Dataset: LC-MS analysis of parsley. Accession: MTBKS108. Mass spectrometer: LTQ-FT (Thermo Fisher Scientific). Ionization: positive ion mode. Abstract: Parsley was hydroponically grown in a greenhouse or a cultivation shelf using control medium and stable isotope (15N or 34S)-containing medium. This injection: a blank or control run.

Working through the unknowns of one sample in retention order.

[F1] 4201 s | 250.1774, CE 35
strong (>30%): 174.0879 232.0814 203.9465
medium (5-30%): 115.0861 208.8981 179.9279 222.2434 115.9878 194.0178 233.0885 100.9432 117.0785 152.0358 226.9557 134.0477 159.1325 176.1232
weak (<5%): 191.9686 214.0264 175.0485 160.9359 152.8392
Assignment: Best ion formula, uncertain: C13H25NNaO2+. Another ion of the same compound would help confirm this. Some main peaks are unassigned, so the spectrum may be mixed.

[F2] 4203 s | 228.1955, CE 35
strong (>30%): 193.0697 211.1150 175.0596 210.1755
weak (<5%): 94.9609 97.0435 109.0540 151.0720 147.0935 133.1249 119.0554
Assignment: Best ion formula, uncertain: C13H26NO2+. A better scan would help confirm this. Some main peaks are unassigned, so the spectrum may be mixed.

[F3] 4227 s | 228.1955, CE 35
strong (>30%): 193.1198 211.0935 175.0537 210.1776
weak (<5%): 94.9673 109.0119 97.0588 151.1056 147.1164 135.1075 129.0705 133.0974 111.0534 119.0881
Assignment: Best ion formula, uncertain: C13H26NO2+. A better scan would help confirm this. Some main peaks are unassigned, so the spectrum may be mixed.

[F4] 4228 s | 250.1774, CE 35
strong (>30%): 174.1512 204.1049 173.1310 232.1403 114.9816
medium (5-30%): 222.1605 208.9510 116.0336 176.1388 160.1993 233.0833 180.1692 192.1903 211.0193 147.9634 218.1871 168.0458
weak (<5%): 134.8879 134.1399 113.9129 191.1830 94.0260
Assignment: Best ion formula, uncertain: C13H25NNaO2+. Another ion of the same compound would help confirm this. Some main peaks are unassigned, so the spectrum may be mixed.

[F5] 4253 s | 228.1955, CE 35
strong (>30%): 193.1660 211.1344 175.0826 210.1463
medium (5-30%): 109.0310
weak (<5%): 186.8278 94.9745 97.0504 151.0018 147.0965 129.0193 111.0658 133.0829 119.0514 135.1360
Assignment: Best ion formula, uncertain: C13H26NO2+. Some main peaks are unassigned, so the spectrum may be mixed.

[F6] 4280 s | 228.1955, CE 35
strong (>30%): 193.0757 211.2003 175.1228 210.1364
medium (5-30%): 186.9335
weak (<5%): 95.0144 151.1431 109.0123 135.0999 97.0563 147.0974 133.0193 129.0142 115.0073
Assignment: Best ion formula, uncertain: C13H26NO2+. A better scan would help confirm this. Some main peaks are unassigned, so the spectrum may be mixed. The spectrum may be mixed.

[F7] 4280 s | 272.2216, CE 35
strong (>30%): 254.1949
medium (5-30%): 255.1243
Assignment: Best ion formula, uncertain: C15H30NO3+. Some main peaks are unassigned, so the spectrum may be mixed.

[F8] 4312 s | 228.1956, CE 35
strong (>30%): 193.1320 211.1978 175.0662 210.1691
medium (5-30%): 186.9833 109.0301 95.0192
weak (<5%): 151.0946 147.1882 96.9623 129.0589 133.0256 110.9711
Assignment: Best ion formula, uncertain: C13H26NO2+. Some main peaks are unassigned, so the spectrum may be mixed.

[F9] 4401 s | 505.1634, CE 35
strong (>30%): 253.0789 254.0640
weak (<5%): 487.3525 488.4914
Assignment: Formula candidates: C24H29N2O8S+ (score 0.32, explains 66%); C25H30O9P+ (score 0.13, explains 66%). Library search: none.

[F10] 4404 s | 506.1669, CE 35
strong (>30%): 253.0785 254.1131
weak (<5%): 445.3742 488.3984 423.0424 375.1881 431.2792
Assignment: No formula scored well. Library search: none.

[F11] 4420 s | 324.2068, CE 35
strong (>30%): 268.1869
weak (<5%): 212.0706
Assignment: Best ion formula, uncertain: C20H26N3O+. Some main peaks are unassigned, so the spectrum may be mixed.

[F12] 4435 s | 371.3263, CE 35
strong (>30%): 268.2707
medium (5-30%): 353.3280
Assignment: Composition C21H43N2O3+; not identified further. A better scan would help confirm this.

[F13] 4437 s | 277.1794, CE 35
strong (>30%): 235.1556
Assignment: Best ion formula, uncertain: C17H25O3+. A better scan would help confirm this. Some main peaks are unassigned, so the spectrum may be mixed.

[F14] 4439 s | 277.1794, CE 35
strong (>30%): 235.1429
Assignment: Best ion formula, uncertain: C17H25O3+. A better scan would help confirm this. Some main peaks are unassigned, so the spectrum may be mixed.

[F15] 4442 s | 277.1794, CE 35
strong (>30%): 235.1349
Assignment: Best ion formula, uncertain: C17H25O3+. A better scan would help confirm this.

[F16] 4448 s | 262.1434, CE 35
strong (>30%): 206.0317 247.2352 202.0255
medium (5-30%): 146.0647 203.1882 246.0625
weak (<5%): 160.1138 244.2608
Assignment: Best ion formula, uncertain: C15H20NO3+. A better scan would help confirm this. Some main peaks are unassigned, so the spectrum may be mixed.

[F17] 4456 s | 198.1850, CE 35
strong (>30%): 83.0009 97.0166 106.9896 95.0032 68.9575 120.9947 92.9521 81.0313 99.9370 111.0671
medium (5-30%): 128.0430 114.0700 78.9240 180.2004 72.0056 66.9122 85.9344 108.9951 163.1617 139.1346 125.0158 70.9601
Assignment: Best ion formula, uncertain: C12H24NO+. Some main peaks are unassigned, so the spectrum may be mixed.

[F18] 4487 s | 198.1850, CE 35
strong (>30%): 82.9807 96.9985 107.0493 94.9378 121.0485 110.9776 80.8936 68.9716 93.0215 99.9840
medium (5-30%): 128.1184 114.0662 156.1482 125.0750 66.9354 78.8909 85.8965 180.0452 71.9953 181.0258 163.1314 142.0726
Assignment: No formula scored well. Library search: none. The spectrum may be mixed.

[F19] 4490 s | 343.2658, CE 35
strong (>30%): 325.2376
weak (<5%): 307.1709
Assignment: Best ion formula, uncertain: C20H39O2S+. A better scan would help confirm this. Some main peaks are unassigned, so the spectrum may be mixed.

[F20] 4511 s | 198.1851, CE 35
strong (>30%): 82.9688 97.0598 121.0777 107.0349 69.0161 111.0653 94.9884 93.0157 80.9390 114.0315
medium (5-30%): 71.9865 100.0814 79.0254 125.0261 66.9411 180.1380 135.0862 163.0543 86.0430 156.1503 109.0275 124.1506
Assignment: Best ion formula, uncertain: C12H24NO+. Some main peaks are unassigned, so the spectrum may be mixed. The spectrum may be mixed.

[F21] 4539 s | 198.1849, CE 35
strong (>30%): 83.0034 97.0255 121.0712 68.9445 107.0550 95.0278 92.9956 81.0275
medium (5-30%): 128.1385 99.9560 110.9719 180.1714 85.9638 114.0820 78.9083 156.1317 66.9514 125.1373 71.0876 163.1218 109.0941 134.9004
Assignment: Best ion formula, uncertain: C12H24NO+. Some main peaks are unassigned, so the spectrum may be mixed.

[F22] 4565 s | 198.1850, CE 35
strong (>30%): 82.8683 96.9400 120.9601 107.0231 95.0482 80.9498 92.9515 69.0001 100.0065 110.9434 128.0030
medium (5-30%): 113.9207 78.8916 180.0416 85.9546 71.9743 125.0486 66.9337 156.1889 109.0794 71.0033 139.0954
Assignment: Best ion formula, uncertain: C12H24NO+. Some main peaks are unassigned, so the spectrum may be mixed.
